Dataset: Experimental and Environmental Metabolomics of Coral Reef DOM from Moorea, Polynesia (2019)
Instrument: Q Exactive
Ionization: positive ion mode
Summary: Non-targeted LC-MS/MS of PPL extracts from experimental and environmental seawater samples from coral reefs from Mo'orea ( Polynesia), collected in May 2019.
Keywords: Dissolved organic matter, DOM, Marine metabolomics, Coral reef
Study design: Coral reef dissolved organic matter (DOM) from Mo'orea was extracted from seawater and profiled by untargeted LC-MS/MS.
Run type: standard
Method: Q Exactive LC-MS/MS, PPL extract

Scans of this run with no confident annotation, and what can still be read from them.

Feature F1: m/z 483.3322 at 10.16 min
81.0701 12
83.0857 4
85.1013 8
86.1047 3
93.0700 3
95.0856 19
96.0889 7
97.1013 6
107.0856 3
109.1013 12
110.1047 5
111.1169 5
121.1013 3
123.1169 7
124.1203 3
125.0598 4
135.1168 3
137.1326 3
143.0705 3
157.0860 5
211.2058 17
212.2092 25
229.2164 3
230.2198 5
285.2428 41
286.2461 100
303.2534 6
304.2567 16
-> The ion is C27H47O7+. This scan alone may not settle the call. Some main peaks are unassigned, so the spectrum may be mixed.

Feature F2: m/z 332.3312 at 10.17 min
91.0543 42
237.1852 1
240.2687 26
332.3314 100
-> Tentatively Benzyl-dimethyl-tetradecylammonium, CCCCCCCCCCCCCC[N+](C)(C)Cc1ccccc1 or a related isomer (C23H42N, [M]+). Likely class: Benzene and substituted derivatives. (p = 0.62).
Peak formulas, by exact mass: 91.0543 = C7H7+; 240.2687 = C16H34N+ loss of C7H8; 332.3314 = C23H42N+ precursor
Possible structures (probability): Benzyl-dimethyl-tetradecylammonium, CCCCCCCCCCCCCC[N+](C)(C)Cc1ccccc1 as [M]+ (62%); Piptamine(antibiotic), CCCCCCCCCCCCCCCN(C)Cc1ccccc1 as [M+H]+ (4%); N-benzylhexadecan-1-amine, CCCCCCCCCCCCCCCCNCc1ccccc1 as [M+H]+ (3%); something else (31%)

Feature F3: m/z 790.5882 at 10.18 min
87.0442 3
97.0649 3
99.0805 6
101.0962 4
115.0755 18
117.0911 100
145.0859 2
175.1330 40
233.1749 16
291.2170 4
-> [M+NH4]+ of C39H80O14, probably CC(O)COC(C)COC(C)COC(C)COC(C)COC(C)COC(C)COC(C)COC(C)COC(C)COC(C)COC(C)COC(C)CO. Likely class: Organooxygen compounds. (p = 0.76).
Peak formulas, by exact mass: 99.0805 = C6H11O+; 101.0962 = C6H13O+; 115.0755 = C6H11O2+; 117.0911 = C6H13O2+; 175.1330 = C9H19O3+; 233.1749 = C12H25O4+
Possible structures for C39H80O14 [M+NH4]+ (probability): CC(O)COC(C)COC(C)COC(C)COC(C)COC(C)COC(C)COC(C)COC(C)COC(C)COC(C)COC(C)COC(C)CO (76%); something else (24%)

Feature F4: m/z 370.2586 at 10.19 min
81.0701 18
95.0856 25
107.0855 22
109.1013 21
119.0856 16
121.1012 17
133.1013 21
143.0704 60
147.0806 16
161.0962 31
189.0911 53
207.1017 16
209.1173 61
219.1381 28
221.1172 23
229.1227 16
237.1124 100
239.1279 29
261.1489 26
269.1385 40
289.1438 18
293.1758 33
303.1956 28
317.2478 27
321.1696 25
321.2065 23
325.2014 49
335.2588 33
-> Ion formula probably C20H36NO5+. (p = 0.89).
Peak formulas, by exact mass: 81.0701 = C6H9+; 95.0856 = C7H11+; 107.0855 = C8H11+; 109.1013 = C8H13+; 119.0856 = C9H11+; 121.1012 = C9H13+; 133.1013 = C10H13+; 143.0704 = C7H11O3+; 147.0806 = C10H11O+; 161.0962 = C11H13O+; 189.0911 = C12H13O2+; 209.1173 = C12H17O3+; 239.1279 = C13H19O4+; 269.1385 = C14H21O5+; 293.1758 = C17H25O4+ loss of C3H11NO; 303.1956 = C19H27O3+ loss of CH9NO2; 321.2065 = C19H29O4+ loss of CH7NO; 325.2014 = C18H29O5+ loss of C2H7N

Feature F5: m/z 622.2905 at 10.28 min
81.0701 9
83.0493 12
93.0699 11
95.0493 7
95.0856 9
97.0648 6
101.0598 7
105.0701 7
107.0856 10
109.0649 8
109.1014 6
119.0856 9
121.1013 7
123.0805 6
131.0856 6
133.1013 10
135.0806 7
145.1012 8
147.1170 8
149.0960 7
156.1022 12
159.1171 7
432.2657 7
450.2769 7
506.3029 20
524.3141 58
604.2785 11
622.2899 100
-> Mass differences fit H3PO4 to 524.3141. By mass alone: 159.1171 C12H15+, 156.1022 C8H14NO2+, 149.0960 C10H13O+, 147.1170 C11H15+, 145.1012 C11H13+, 135.0806 C9H11O+, 133.1013 C10H13+, 131.0856 C10H11+, 123.0805 C8H11O+, 121.1013 C9H13+, 119.0856 C9H11+, 109.1014 C8H13+, 109.0649 C7H9O+, 107.0856 C8H11+, 105.0701 C8H9+, 101.0598 C5H9O2+, 97.0648 C6H9O+, 95.0856 C7H11+, 95.0493 C6H7O+, 93.0699 C7H9+, 83.0493 C5H7O+, 81.0701 C6H9+.

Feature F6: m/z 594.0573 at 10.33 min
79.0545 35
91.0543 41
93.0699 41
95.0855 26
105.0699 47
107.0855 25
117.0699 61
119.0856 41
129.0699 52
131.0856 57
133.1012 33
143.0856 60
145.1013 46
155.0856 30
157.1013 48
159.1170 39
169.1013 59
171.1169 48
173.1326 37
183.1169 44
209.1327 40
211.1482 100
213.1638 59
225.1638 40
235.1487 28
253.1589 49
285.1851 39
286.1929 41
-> By mass alone: 173.1326 C13H17+, 171.1169 C13H15+, 169.1013 C13H13+, 159.1170 C12H15+, 157.1013 C12H13+, 155.0856 C12H11+, 145.1013 C11H13+, 143.0856 C11H11+, 133.1012 C10H13+, 131.0856 C10H11+, 129.0699 C10H9+, 119.0856 C9H11+, 117.0699 C9H9+, 107.0855 C8H11+, 105.0699 C8H9+, 95.0855 C7H11+, 93.0699 C7H9+, 91.0543 C7H7+, 79.0545 C6H7+.

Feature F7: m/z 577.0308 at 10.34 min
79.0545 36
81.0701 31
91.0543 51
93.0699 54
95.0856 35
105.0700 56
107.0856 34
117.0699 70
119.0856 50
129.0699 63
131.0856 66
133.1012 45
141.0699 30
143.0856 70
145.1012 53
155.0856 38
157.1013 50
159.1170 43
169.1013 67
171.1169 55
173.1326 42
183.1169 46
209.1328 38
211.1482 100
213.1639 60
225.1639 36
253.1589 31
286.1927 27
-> By mass alone: 173.1326 C13H17+, 171.1169 C13H15+, 169.1013 C13H13+, 159.1170 C12H15+, 157.1013 C12H13+, 155.0856 C12H11+, 145.1012 C11H13+, 143.0856 C11H11+, 141.0699 C11H9+, 133.1012 C10H13+, 131.0856 C10H11+, 129.0699 C10H9+, 119.0856 C9H11+, 117.0699 C9H9+, 107.0856 C8H11+, 105.0700 C8H9+, 95.0856 C7H11+, 93.0699 C7H9+, 91.0543 C7H7+, 81.0701 C6H9+, 79.0545 C6H7+.

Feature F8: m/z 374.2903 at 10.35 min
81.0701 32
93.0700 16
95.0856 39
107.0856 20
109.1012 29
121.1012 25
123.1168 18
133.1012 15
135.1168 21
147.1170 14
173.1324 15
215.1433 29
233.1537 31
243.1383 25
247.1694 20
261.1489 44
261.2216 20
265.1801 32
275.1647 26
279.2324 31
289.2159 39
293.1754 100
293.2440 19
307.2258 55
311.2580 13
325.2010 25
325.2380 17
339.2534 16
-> Likely formula C20H36O5 ([M+NH4]+, ion C20H40NO5+). (p = 0.97).
Peak formulas, by exact mass: 81.0701 = C6H9+; 93.0700 = C7H9+; 95.0856 = C7H11+; 107.0856 = C8H11+; 109.1012 = C8H13+; 121.1012 = C9H13+; 123.1168 = C9H15+; 133.1012 = C10H13+; 135.1168 = C10H15+; 147.1170 = C11H15+; 173.1324 = C13H17+; 261.2216 = C18H29O+; 279.2324 = C18H31O2+ loss of C2H9NO3; 289.2159 = C19H29O2+ loss of CH11NO3; 311.2580 = C19H35O3+ loss of CH5NO2; 325.2380 = C19H33O4+ loss of CH7NO; 339.2534 = C20H35O4+ loss of H2O + NH3

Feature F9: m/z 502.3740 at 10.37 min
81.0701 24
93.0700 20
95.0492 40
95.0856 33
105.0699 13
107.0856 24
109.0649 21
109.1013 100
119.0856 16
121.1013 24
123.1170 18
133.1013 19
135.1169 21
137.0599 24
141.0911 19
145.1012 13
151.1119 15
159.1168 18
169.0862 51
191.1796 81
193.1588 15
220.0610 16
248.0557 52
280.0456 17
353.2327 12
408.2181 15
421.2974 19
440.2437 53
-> Ion formula probably C27H52NO7+. (p = 0.69).
Peak formulas, by exact mass: 81.0701 = C6H9+; 93.0700 = C7H9+; 95.0492 = C6H7O+; 95.0856 = C7H11+; 105.0699 = C8H9+; 107.0856 = C8H11+; 109.0649 = C7H9O+; 109.1013 = C8H13+; 119.0856 = C9H11+; 121.1013 = C9H13+; 123.1170 = C9H15+; 133.1013 = C10H13+; 135.1169 = C10H15+; 137.0599 = C8H9O2+; 141.0911 = C8H13O2+; 145.1012 = C11H13+; 151.1119 = C10H15O+; 159.1168 = C12H15+; 169.0862 = C9H13O3+; 191.1796 = C14H23+; 193.1588 = C13H21O+

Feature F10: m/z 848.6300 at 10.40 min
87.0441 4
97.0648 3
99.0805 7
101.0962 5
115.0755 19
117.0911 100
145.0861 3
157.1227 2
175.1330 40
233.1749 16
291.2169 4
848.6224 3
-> [M+NH4]+ of C42H86O15, probably CC(O)COC(C)COC(C)COC(C)COC(C)COC(C)COC(C)COC(C)COC(C)COC(C)COC(C)COC(C)COC(C)COC(C)CO. Likely class: Organooxygen compounds. (p = 0.78).
Peak formulas, by exact mass: 99.0805 = C6H11O+; 101.0962 = C6H13O+; 115.0755 = C6H11O2+; 117.0911 = C6H13O2+; 175.1330 = C9H19O3+; 233.1749 = C12H25O4+; 848.6224 = C42H90NO15+ precursor
Possible structures for C42H86O15 [M+NH4]+ (probability): CC(O)COC(C)COC(C)COC(C)COC(C)COC(C)COC(C)COC(C)COC(C)COC(C)COC(C)COC(C)COC(C)COC(C)CO (78%); something else (22%)

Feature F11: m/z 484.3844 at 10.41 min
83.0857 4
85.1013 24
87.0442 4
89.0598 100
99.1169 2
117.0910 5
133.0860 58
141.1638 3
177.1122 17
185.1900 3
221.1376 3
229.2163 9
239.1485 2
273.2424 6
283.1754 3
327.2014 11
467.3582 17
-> Tentatively CCCCCCCCCCOCCOCCOCCOCCOCCOCCOCCO or a related isomer (C24H50O8, [M+NH4]+). Likely class: Organooxygen compounds. (p = 0.66).
Peak formulas, by exact mass: 85.1013 = C6H13+; 89.0598 = C4H9O2+; 117.0910 = C6H13O2+; 133.0860 = C6H13O3+; 177.1122 = C8H17O4+; 229.2163 = C14H29O2+; 327.2014 = C14H31O8+; 467.3582 = C24H51O8+ loss of NH3
Possible structures for C24H50O8 [M+NH4]+ (probability): CCCCCCCCCCOCCOCCOCCOCCOCCOCCOCCO (66%); something else (34%)

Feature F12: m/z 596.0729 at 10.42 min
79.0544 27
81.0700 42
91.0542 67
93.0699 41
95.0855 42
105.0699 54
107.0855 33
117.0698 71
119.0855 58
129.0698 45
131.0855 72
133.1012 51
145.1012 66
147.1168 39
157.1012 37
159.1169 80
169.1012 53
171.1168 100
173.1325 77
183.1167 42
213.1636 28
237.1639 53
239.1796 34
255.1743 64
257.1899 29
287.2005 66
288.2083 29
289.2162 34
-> By mass alone: 173.1325 C13H17+, 171.1168 C13H15+, 169.1012 C13H13+, 159.1169 C12H15+, 157.1012 C12H13+, 147.1168 C11H15+, 145.1012 C11H13+, 133.1012 C10H13+, 131.0855 C10H11+, 129.0698 C10H9+, 119.0855 C9H11+, 117.0698 C9H9+, 107.0855 C8H11+, 105.0699 C8H9+, 95.0855 C7H11+, 93.0699 C7H9+, 91.0542 C7H7+, 81.0700 C6H9+, 79.0544 C6H7+.

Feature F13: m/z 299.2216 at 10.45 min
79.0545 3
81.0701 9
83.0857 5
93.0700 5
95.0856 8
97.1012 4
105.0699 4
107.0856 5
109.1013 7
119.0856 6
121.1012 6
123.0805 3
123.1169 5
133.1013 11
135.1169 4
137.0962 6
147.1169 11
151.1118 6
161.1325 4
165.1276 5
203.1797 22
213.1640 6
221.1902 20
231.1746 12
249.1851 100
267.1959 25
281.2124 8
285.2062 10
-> A weak lead: FA 16:2;O2 methyl ester, C17H30O4, [M+H]+. (p = 0.55).
Peak formulas, by exact mass: 81.0701 = C6H9+; 83.0857 = C6H11+; 93.0700 = C7H9+; 95.0856 = C7H11+; 97.1012 = C7H13+; 107.0856 = C8H11+; 109.1013 = C8H13+; 119.0856 = C9H11+; 121.1012 = C9H13+; 123.1169 = C9H15+; 133.1013 = C10H13+; 135.1169 = C10H15+; 137.0962 = C9H13O+; 147.1169 = C11H15+; 151.1118 = C10H15O+; 165.1276 = C11H17O+; 203.1797 = C15H23+ loss of C2H8O4; 213.1640 = C16H21+ loss of CH10O4; 221.1902 = C15H25O+ loss of C2H6O3; 231.1746 = C16H23O+ loss of CH8O3; 249.1851 = C16H25O2+ loss of CH6O2; 267.1959 = C16H27O3+ loss of CH4O; 285.2062 = C16H29O4+ loss of CH2

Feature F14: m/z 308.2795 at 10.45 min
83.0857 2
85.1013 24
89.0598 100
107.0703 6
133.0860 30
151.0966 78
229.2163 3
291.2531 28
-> Tentatively 2-[2-(2-decoxyethoxy)ethoxy]ethanol, CCCCCCCCCCOCCOCCOCCO or a related isomer (C16H34O4, [M+NH4]+). Likely class: Organooxygen compounds. (p = 0.56).
Peak formulas, by exact mass: 85.1013 = C6H13+; 107.0703 = C4H11O3+; 151.0966 = C6H15O4+; 291.2531 = C16H35O4+ loss of NH3
Possible structures for C16H34O4 [M+NH4]+ (probability): 2-[2-(2-decoxyethoxy)ethoxy]ethanol, CCCCCCCCCCOCCOCCOCCO (56%); 2-[2-[2-(8-methylnonoxy)ethoxy]ethoxy]ethanol, CC(C)CCCCCCCOCCOCCOCCO (11%); something else (33%)

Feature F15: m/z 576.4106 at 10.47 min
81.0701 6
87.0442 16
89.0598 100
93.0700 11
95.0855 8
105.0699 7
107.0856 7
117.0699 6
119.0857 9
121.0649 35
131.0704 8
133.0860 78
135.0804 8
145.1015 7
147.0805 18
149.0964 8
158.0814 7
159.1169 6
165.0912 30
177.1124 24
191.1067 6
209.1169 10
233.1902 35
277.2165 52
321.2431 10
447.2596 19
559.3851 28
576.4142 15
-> Tentatively CCCCCCCCc1ccc(OCCOCCOCCOCCOCCOCCOCCOCCO)cc1 or a related isomer (C30H54O9, [M+NH4]+). Likely class: Benzene and substituted derivatives. (p = 0.52).
Peak formulas, by exact mass: 81.0701 = C6H9+; 87.0442 = C4H7O2+; 89.0598 = C4H9O2+; 93.0700 = C7H9+; 95.0855 = C7H11+; 105.0699 = C8H9+; 107.0856 = C8H11+; 117.0699 = C9H9+; 119.0857 = C9H11+; 121.0649 = C8H9O+; 131.0704 = C6H11O3+; 133.0860 = C6H13O3+; 135.0804 = C9H11O+; 145.1015 = C11H13+; 147.0805 = C10H11O+; 149.0964 = C10H13O+; 158.0814 = C7H12NO3+; 159.1169 = C12H15+; 165.0912 = C10H13O2+; 177.1124 = C8H17O4+; 191.1067 = C12H15O2+; 209.1169 = C12H17O3+; 233.1902 = C16H25O+; 277.2165 = C18H29O2+; 447.2596 = C22H39O9+; 559.3851 = C30H55O9+ loss of NH3; 576.4142 = C30H58NO9+ precursor
Possible structures for C30H54O9 [M+NH4]+ (probability): Anapoe-X-114, CC(C)(C)CC(C)(C)c1ccc(OCCOCCOCCOCCOCCOCCOCCOCCO)cc1 (30%); CCCCCCCCc1ccc(OCCOCCOCCOCCOCCOCCOCCOCCO)cc1 (11%); something else (59%)

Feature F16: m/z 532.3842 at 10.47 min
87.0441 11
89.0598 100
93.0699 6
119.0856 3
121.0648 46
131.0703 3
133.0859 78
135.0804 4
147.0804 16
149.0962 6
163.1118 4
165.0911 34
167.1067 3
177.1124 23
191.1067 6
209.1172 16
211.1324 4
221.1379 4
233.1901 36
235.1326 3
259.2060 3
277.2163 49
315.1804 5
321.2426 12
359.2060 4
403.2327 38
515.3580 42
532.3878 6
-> [M+NH4]+ of C28H50O8, probably CC(C)(C)CC(C)(C)c1ccc(OCCOCCOCCOCCOCCOCCOCCO)cc1. (p = 0.74).
Peak formulas, by exact mass: 87.0441 = C4H7O2+; 93.0699 = C7H9+; 121.0648 = C8H9O+; 147.0804 = C10H11O+; 149.0962 = C10H13O+; 165.0911 = C10H13O2+; 191.1067 = C12H15O2+; 209.1172 = C12H17O3+; 233.1901 = C16H25O+; 277.2163 = C18H29O2+; 315.1804 = C16H27O6+; 403.2327 = C20H35O8+; 515.3580 = C28H51O8+ loss of NH3; 532.3878 = C28H54NO8+ precursor
Possible structures for C28H50O8 [M+NH4]+ (probability): CC(C)(C)CC(C)(C)c1ccc(OCCOCCOCCOCCOCCOCCOCCO)cc1 (74%); something else (26%)

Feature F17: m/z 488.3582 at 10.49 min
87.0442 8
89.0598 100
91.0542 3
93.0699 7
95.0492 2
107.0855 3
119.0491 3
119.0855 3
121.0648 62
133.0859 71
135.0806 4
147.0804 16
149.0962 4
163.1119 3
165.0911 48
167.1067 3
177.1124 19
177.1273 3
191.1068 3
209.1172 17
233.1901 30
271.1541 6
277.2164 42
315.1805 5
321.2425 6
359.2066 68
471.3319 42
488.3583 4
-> [M+NH4]+ of C26H46O7, probably CC(C)(C)CC(C)(C)c1ccc(OCCOCCOCCOCCOCCOCCO)cc1. (p = 0.78).
Peak formulas, by exact mass: 87.0442 = C4H7O2+; 93.0699 = C7H9+; 121.0648 = C8H9O+; 147.0804 = C10H11O+; 149.0962 = C10H13O+; 165.0911 = C10H13O2+; 209.1172 = C12H17O3+; 233.1901 = C16H25O+; 271.1541 = C14H23O5+; 315.1805 = C16H27O6+; 359.2066 = C18H31O7+; 471.3319 = C26H47O7+ loss of NH3; 488.3583 = C26H50NO7+ precursor
Possible structures for C26H46O7 [M+NH4]+ (probability): CC(C)(C)CC(C)(C)c1ccc(OCCOCCOCCOCCOCCOCCO)cc1 (78%); something else (22%)

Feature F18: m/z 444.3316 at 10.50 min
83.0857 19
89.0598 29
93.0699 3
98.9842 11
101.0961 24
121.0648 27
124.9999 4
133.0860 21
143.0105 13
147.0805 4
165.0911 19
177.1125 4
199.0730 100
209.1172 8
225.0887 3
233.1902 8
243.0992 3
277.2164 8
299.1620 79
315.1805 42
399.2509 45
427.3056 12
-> The ion is C24H46NO6+. Some main peaks are unassigned, so the spectrum may be mixed.

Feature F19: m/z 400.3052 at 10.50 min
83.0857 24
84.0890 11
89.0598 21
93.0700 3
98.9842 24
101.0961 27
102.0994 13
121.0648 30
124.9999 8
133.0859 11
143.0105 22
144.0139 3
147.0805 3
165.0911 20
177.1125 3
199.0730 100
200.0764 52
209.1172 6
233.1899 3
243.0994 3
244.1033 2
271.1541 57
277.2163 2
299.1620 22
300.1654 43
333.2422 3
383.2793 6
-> Likely formula C22H38O5 ([M+NH4]+, ion C22H42NO5+). Some main peaks are unassigned, so the spectrum may be mixed.
